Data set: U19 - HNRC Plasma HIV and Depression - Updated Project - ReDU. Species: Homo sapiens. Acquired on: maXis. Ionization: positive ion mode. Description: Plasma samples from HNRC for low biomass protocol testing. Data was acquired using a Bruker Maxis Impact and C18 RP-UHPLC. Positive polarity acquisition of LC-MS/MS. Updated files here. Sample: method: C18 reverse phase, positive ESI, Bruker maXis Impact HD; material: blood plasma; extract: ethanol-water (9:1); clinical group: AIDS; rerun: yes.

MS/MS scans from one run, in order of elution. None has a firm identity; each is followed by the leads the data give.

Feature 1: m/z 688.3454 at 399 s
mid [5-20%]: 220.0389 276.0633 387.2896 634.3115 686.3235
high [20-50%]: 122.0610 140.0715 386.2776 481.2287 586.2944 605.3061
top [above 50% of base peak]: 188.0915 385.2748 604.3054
Tentatively CCC=CCC=CCC=CCC=CCC=CCC=CCCC(=O)OC(CO)COP(=O)(O)OCCNCC1(O)OCC(O)C(O)C1O or a related isomer (C33H54NO12P, [M+H]+).
Fragment ions: 634.3115 C33H49NO9P+ | 604.3054 C32H47NO8P+ | 387.2896 C25H39O3+ | 385.2748 C25H37O3+ | 276.0633 C10H15NO6P+ | 188.0915 C8H14NO4+
Structure candidates for C33H54NO12P [M+H]+, most likely first: CCC=CCC=CCC=CCC=CCC=CCC=CCCC(=O)OC(CO)COP(=O)(O)OCCNCC1(O)OCC(O)C(O)C1O, p=0.30 | CCC=CCC=CCC=CCC=CCC=CCC=CCCC(=O)OCC(O)COP(=O)(O)OCCNCC1(O)OCC(O)C(O)C1O, p=0.30 | other, p=0.40

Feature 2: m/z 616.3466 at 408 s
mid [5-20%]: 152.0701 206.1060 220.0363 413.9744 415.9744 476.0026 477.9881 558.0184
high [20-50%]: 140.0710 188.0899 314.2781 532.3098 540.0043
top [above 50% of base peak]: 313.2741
Composition C27H55NO12P+; not identified further. This scan alone may not settle the call.

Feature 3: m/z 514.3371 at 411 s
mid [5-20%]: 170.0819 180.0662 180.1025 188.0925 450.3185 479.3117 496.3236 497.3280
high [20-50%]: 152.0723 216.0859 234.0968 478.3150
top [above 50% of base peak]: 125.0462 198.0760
Best ion formula, uncertain: C27H48NO8+.
Fragment ions: 496.3236 C27H46NO7+ | 478.3150 C27H44NO6+ | 234.0968 C9H16NO6+ | 216.0859 C9H14NO5+ | 198.0760 C9H12NO4+ | 180.1025 C10H14NO2+ | 125.0462 C6H7NO2+•

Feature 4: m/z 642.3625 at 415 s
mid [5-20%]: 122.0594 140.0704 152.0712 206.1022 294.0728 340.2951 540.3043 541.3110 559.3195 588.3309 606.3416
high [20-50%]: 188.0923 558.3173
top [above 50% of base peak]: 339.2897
Losses from the precursor: 2 H2O to 606.3416. Fragments with one fitting formula: 140.0704 C7H10NO2+.

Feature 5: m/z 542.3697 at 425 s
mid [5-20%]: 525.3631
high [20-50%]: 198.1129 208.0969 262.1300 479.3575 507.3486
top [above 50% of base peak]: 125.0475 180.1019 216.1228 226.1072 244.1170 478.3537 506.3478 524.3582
C29H52NO8+; most likely C29H51NO8 as [M+H]+. No structure assigned.
Fragment ions: 524.3582 C29H50NO7+ | 506.3478 C29H48NO6+ | 478.3537 C28H48NO5+ | 244.1170 C11H18NO5+ | 226.1072 C11H16NO4+ | 216.1228 C10H18NO4+ | 208.0969 C11H14NO3+ | 198.1129 C10H16NO3+ | 180.1019 C10H14NO2+ | 125.0475 C6H7NO2+•

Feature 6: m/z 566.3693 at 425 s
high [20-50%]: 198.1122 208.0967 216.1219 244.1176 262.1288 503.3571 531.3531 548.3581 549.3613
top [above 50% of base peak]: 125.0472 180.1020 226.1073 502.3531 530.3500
Losses from the precursor: H2O to 548.3581, CH2O2 + H2O to 502.3531.

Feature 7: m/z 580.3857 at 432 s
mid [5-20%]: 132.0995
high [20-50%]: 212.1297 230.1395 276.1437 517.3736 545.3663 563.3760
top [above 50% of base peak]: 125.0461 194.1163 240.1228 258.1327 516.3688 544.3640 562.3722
Best ion formula, uncertain: C32H54NO8+.
Fragment ions: 562.3722 C32H52NO7+ | 544.3640 C32H50NO6+ | 516.3688 C31H50NO5+ | 276.1437 C12H22NO6+ | 258.1327 C12H20NO5+ | 240.1228 C12H18NO4+ | 194.1163 C11H16NO2+ | 125.0461 C6H7NO2+•

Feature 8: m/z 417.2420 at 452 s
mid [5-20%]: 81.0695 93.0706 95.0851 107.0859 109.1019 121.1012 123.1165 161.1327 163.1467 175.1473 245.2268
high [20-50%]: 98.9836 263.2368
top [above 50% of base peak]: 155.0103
Best ion formula, uncertain: C21H38O6P+.
Fragment ions: 263.2368 C18H31O+ | 245.2268 C18H29+ | 175.1473 C13H19+ | 161.1327 C12H17+ | 155.0103 C3H8O5P+ | 123.1165 C9H15+ | 121.1012 C9H13+ | 109.1019 C8H13+ | 107.0859 C8H11+ | 98.9836 H4O4P+ | 95.0851 C7H11+ | 93.0706 C7H9+ | 81.0695 C6H9+
Structure candidates for C21H37O6P [M+H]+, most likely first: CPA(18:2(9Z,12Z)/0:0), CCCCCC=CCC=CCCCCCCCC(=O)OCC1COP(=O)(O)O1, p=0.43 | other, p=0.57

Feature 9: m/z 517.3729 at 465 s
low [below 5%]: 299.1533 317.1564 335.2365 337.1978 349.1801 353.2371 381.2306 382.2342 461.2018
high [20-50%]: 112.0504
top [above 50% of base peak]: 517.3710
Best ion formula, uncertain: C26H54NaO8+. Another ion of the same compound would help confirm this.

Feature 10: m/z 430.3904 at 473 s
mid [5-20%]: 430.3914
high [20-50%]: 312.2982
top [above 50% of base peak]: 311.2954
Tentatively bis(2-hydroxyethyl)-methyl-(2-octadecanoyloxyethyl)azanium, CCCCCCCCCCCCCCCCCC(=O)OCC[N+](C)(CCO)CCO or a related isomer (C25H52NO4, [M]+).
Fragment ions: 430.3914 C25H52NO4+ (precursor) | 311.2954 C20H39O2+
Structure candidates, most likely first: bis(2-hydroxyethyl)-methyl-(2-octadecanoyloxyethyl)azanium, CCCCCCCCCCCCCCCCCC(=O)OCC[N+](C)(CCO)CCO as [M]+, p=0.62 | 2-(2-prop-2-enoxyethoxy)ethyl octadecanoate, C=CCOCCOCCOC(=O)CCCCCCCCCCCCCCCCC as [M+NH4]+, p=0.04 | 2-[2-[2-(methylamino)ethoxy]ethoxy]ethyl octadecanoate, CCCCCCCCCCCCCCCCCC(=O)OCCOCCOCCNC as [M+H]+, p=0.03 | other, p=0.31

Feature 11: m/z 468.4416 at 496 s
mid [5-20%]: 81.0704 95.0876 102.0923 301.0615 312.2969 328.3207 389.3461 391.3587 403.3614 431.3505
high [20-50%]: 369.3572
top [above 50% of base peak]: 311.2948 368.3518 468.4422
Tentatively CCCCCCCCCCCCCCCCCC(=O)OCCN1C(C)(C)CC(O)CC1(C)C or a related isomer (C29H57NO3, [M+H]+). Likely class: Fatty Acyls. This scan alone may not settle the call.
Fragment ions: 468.4422 C29H58NO3+ (precursor) | 368.3518 C23H46NO2+ | 328.3207 C20H42NO2+ | 311.2948 C20H39O2+ | 81.0704 C6H9+
Structure candidates for C29H57NO3 [M+H]+, most likely first: CCCCCCCCCCCCCCCCCC(=O)OCCN1C(C)(C)CC(O)CC1(C)C, p=0.70 | other, p=0.30

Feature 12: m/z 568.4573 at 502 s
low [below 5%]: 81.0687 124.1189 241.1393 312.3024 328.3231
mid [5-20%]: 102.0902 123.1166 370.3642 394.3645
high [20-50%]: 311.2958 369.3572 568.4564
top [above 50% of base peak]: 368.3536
C33H62NO6+; most likely C33H61NO6 as [M+H]+. No structure assigned. This scan alone may not settle the call.
Fragment ions: 568.4564 C33H62NO6+ (precursor) | 368.3536 C23H46NO2+ | 123.1166 C9H15+ | 102.0902 C5H12NO+
Structure candidates for C33H61NO6 [M+H]+, most likely first: CCCCCCCCCCCCCCCCCC(=O)OCCN1C(C)(C)CC(OC(=O)CCC(=O)O)CC1(C)C (in silico), p=0.18 | other, p=0.82

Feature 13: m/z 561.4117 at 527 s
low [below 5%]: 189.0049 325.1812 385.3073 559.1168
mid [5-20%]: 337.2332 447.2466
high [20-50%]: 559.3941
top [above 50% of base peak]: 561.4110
Best ion formula, uncertain: C34H57O6+. This scan alone may not settle the call.

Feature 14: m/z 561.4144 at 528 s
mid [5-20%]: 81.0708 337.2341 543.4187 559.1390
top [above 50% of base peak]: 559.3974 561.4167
Best ion formula, uncertain: C34H57O6+. This scan alone may not settle the call.

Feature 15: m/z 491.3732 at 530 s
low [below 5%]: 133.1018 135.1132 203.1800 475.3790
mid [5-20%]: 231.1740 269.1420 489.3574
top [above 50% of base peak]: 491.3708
Best ion formula, uncertain: C30H51O5+.

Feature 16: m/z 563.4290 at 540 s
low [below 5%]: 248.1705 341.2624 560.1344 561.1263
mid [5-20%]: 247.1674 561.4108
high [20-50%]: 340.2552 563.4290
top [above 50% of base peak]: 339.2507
Best ion formula, uncertain: C32H60NaO6+.
Fragment ions: 563.4290 C32H60NaO6+ (precursor) | 247.1674 C14H24NaO2+

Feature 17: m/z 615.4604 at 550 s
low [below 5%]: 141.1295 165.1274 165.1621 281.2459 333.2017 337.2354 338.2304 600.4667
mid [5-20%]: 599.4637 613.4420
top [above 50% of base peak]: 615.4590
C36H64NaO6+; most likely C36H64O6 as [M+Na]+. No structure assigned.

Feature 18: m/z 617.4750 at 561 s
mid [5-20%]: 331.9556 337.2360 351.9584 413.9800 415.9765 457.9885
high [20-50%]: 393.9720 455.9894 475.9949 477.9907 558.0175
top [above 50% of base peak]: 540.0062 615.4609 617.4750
Best ion formula, uncertain: C36H66NaO6+. This scan alone may not settle the call. Much of the strong signal is not assigned to this ion.

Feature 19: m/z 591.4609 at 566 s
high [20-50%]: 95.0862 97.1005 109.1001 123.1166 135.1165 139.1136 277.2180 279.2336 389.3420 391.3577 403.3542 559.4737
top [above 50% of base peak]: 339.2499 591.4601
Best ion formula, uncertain: C36H63O6+.
Fragment ions: 591.4601 C36H63O6+ (precursor) | 403.3542 C27H47O2+ | 391.3577 C26H47O2+ | 389.3420 C26H45O2+ | 135.1165 C10H15+ | 123.1166 C9H15+ | 109.1001 C8H13+ | 97.1005 C7H13+ | 95.0862 C7H11+

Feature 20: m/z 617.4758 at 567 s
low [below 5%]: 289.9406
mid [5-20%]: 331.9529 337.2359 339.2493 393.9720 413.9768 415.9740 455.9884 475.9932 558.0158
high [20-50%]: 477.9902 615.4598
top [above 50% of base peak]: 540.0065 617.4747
Best ion formula, uncertain: C36H66NaO6+. This scan alone may not settle the call.

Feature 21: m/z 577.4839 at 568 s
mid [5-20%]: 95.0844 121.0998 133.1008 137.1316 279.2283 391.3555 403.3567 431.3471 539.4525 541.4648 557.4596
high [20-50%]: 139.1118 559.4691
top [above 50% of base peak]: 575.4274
Best ion formula, uncertain: C36H65O5+.

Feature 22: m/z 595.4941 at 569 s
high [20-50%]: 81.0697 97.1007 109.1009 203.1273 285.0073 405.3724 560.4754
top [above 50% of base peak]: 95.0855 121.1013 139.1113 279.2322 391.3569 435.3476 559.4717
Best ion formula, uncertain: C36H67O6+.
Fragment ions: 559.4717 C36H63O4+ | 435.3476 C27H47O4+ | 405.3724 C27H49O2+ | 391.3569 C26H47O2+ | 279.2322 C18H31O2+ | 203.1273 C10H19O4+ | 139.1113 C9H15O+ | 121.1013 C9H13+ | 109.1009 C8H13+ | 97.1007 C7H13+ | 95.0855 C7H11+ | 81.0697 C6H9+
Structure candidates for C36H66O6 [M+H]+, most likely first: 13,24-dioxohexatriacontanedioic acid, O=C(O)CCCCCCCCCCCC(=O)CCCCCCCCCCC(=O)CCCCCCCCCCCC(=O)O, p=0.04 | CCCCCCC(O)CC=CCCCCCCC(C(=O)O)C(=CCCCCCCCCO)CCCCCCCC(=O)O, p=0.03 | other, p=0.93

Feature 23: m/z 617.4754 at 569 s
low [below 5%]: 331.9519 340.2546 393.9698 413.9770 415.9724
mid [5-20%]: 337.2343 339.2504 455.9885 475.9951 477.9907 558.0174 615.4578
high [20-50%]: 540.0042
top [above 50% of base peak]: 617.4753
Best ion formula, uncertain: C36H66NaO6+. This scan alone may not settle the call.

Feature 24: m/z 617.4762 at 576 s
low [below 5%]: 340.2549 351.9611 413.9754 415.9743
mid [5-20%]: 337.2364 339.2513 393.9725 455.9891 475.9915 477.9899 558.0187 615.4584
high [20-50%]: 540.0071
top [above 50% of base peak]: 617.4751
Best ion formula, uncertain: C36H66NaO6+. This scan alone may not settle the call.

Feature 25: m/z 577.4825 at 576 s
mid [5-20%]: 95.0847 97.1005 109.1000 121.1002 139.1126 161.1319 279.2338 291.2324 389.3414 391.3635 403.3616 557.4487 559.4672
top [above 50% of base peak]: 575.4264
Composition C36H65O5+; not identified further. This scan alone may not settle the call. Much of the strong signal is not assigned to this ion.

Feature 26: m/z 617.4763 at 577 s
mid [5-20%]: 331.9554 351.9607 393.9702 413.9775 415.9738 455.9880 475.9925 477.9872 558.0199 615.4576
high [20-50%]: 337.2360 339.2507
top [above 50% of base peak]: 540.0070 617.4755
Best ion formula, uncertain: C36H66NaO6+. This scan alone may not settle the call.

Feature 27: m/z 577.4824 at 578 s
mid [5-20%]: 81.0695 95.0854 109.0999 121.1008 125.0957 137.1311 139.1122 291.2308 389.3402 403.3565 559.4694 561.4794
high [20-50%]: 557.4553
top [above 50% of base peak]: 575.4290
Composition C36H65O5+; not identified further. This scan alone may not settle the call.

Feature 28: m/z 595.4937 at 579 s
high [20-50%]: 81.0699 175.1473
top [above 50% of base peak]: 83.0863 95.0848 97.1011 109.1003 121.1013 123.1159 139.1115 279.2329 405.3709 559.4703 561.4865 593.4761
Best ion formula, uncertain: C36H67O6+.
Fragment ions: 559.4703 C36H63O4+ | 405.3709 C27H49O2+ | 175.1473 C13H19+ | 139.1115 C9H15O+ | 123.1159 C9H15+ | 121.1013 C9H13+ | 109.1003 C8H13+ | 97.1011 C7H13+ | 95.0848 C7H11+ | 83.0863 C6H11+ | 81.0699 C6H9+

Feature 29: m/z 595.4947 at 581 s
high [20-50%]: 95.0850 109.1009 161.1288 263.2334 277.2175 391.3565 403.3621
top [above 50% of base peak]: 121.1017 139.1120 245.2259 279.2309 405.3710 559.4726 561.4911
Best ion formula, uncertain: C36H67O6+.
Fragment ions: 559.4726 C36H63O4+ | 405.3710 C27H49O2+ | 391.3565 C26H47O2+ | 279.2309 C18H31O2+ | 245.2259 C18H29+ | 139.1120 C9H15O+ | 121.1017 C9H13+ | 109.1009 C8H13+ | 95.0850 C7H11+
